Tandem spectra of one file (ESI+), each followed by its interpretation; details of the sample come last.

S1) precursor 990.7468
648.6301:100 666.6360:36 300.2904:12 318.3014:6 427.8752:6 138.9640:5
A weak lead: Hex2Cer 42:0;O4, C54H105NO15, [M+H-H2O]+.
Annotated peaks: 648.6301 = C42H82NO3+; 318.3014 = C18H40NO3+; 300.2904 = C18H38NO2+

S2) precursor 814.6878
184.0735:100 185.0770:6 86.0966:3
Likely the lipid SM 42:2;O2 (C47H93N2O6P, [M+H]+). What was isolated is the M+1 isotope of that ion.

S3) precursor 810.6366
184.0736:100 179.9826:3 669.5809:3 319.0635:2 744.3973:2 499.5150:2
Ion formula probably C47H89NO7P+.
Annotated peaks: 184.0736 = C5H15NO4P+

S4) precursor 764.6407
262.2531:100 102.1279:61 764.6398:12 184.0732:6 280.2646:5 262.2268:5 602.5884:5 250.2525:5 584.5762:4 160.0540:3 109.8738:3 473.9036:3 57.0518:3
Likely the lipid HexCer 40:2;O2 (C46H87NO8, [M+H-H2O]+).
Annotated peaks: 764.6398 = C46H86NO7+ precursor; 602.5884 = C40H76NO2+; 584.5762 = C40H74NO+; 280.2646 = C18H34NO+; 262.2531 = C18H32N+; 250.2525 = C17H32N+; 102.1279 = C6H16N+

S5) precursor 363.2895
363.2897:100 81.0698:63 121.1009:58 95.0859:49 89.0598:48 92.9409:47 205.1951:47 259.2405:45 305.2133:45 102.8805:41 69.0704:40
Ion formula probably C23H39O3+.
Annotated peaks: 363.2897 = C23H39O3+ precursor; 205.1951 = C15H25+; 121.1009 = C9H13+; 95.0859 = C7H11+; 81.0698 = C6H9+; 69.0704 = C5H9+
Candidates for C23H38O3 [M+H]+, with the chance of each: C=CCCC1CC(C)CCCC(C)=CCCOC(=O)CCC(C)(C)C1=O, p=0.17; CCOC(=O)COC1CCC2(C)C(CCC3C4CCCC4(C)CCC32)C1, p=0.05; CC=CCC1(C)CC(O)C2(C)C(C)CCC3(CCC(OC)C32)C(C)C1=O, p=0.04; not listed, p=0.74

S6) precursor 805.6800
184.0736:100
Ion formula probably C45H94N2O7P+.
Annotated peaks: 184.0736 = C5H15NO4P+

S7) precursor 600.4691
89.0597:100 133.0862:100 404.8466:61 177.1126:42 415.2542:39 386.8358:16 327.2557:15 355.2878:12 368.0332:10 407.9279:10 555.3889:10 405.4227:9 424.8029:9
[M+NH4]+ of C30H62O10; probably Polidocanol, CCCCCCCCCCCCOCCOCCOCCOCCOCCOCCOCCOCCOCCO or a near isomer. Likely class: Organooxygen compounds.
Annotated peaks: 415.2542 = C18H39O10+; 327.2557 = C22H33NO+•; 177.1126 = C8H17O4+; 133.0862 = C6H13O3+; 89.0597 = C4H9O2+
Candidates for C30H62O10 [M+NH4]+, with the chance of each: Polidocanol, CCCCCCCCCCCCOCCOCCOCCOCCOCCOCCOCCOCCOCCO, p=0.86; not listed, p=0.14

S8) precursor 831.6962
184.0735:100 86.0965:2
C47H96N2O7P+; most likely C47H95N2O7P as [M+H]+. No structure assigned.
Annotated peaks: 184.0735 = C5H15NO4P+

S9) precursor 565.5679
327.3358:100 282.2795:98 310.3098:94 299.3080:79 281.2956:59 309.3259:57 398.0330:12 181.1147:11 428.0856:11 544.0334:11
[M+H]+ of C36H72N2O2; probably N-[2-(hexadecanoylamino)ethyl]octadecanamide, CCCCCCCCCCCCCCCCCC(=O)NCCNC(=O)CCCCCCCCCCCCCCC or a near isomer.
Annotated peaks: 327.3358 = C20H43N2O+; 310.3098 = C20H40NO+; 309.3259 = C20H41N2+; 282.2795 = C18H36NO+; 281.2956 = C18H37N2+
Candidates for C36H72N2O2 [M+H]+, with the chance of each: N-[2-(hexadecanoylamino)ethyl]octadecanamide, CCCCCCCCCCCCCCCCCC(=O)NCCNC(=O)CCCCCCCCCCCCCCC, p=0.72; not listed, p=0.28

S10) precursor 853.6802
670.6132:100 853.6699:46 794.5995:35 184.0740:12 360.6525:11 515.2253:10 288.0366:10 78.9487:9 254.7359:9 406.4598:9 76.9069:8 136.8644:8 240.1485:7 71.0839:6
A weak lead: SM 42:1;O3, C47H95N2O7P, [M+Na]+. Another ion of the same compound would help confirm this.

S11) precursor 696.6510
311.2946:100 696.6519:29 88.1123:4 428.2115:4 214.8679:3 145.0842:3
Ion formula probably C43H86NO5+.
Annotated peaks: 696.6519 = C43H86NO5+ precursor; 311.2946 = C20H39O2+; 88.1123 = C5H14N+

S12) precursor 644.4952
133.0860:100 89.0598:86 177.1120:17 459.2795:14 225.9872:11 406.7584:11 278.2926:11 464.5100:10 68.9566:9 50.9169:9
C32H70NO11+; most likely C32H66O11 as [M+NH4]+. No structure assigned. Likely class: Organooxygen compounds.
Annotated peaks: 459.2795 = C20H43O11+; 177.1120 = C8H17O4+; 133.0860 = C6H13O3+; 89.0598 = C4H9O2+
Candidates for C32H66O11 [M+NH4]+, with the chance of each: CCCCCCCCCCCCOCCOCCOCCOCCOCCOCCOCCOCCOCCOCCO, p=0.37; CC(C)CC(C)CC(CC(C)C)OCCOCCOCCOCCOCCOCCOCCOCCOCCOCCO, p=0.06; CCCCCCCCCCC(C)OCCOCCOCCOCCOCCOCCOCCOCCOCCOCCO (in silico), p=0.04; not listed, p=0.53

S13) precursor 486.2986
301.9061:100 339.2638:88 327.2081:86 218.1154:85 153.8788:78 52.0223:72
The ion is C25H45NO6P+. Another ion of the same compound would help confirm this.

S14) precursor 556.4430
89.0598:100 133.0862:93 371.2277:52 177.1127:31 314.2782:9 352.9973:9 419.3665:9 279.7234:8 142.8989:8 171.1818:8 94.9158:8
[M+NH4]+ of C28H58O9; probably Octaethylene glycol monododecyl ether, CCCCCCCCCCCCOCCOCCOCCOCCOCCOCCOCCOCCO or a near isomer. Likely class: Organooxygen compounds.
Annotated peaks: 371.2277 = C16H35O9+; 177.1127 = C8H17O4+; 133.0862 = C6H13O3+; 89.0598 = C4H9O2+
Candidates for C28H58O9 [M+NH4]+, with the chance of each: Octaethylene glycol monododecyl ether, CCCCCCCCCCCCOCCOCCOCCOCCOCCOCCOCCOCCO, p=0.74; not listed, p=0.26

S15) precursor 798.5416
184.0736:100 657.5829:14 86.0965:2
C42H82KNO8P+; most likely C42H82NO8P as [M+K]+. No structure assigned. Likely class: Glycerophospholipids. Another ion of the same compound would help confirm this.

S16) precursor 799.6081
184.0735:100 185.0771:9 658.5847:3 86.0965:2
Ion formula probably C45H85NO8P+.

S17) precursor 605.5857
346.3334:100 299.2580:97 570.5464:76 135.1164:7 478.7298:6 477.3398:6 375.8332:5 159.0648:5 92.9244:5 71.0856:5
Losses from the precursor: H2O + NH3 to 570.5464. By mass alone: 135.1164 C10H15+. No formula scored well. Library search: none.

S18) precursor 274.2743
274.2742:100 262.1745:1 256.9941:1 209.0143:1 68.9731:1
The ion is C16H36NO2+.

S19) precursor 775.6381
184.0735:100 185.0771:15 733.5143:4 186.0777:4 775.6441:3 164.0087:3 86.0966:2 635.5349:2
Likely the lipid PC O-36:1 (C44H88NO7P, [M+H]+). What was isolated is the M+1 isotope of that ion.

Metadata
Species: Homo sapiens
Instrument: Thermo Q Exactive Orbitrap
Material: LNCaP AI cells
Extract: butanol-methanol (1:1)
Method: positive polarity, reversed-phase C18
Strain: LNCaP AI
Run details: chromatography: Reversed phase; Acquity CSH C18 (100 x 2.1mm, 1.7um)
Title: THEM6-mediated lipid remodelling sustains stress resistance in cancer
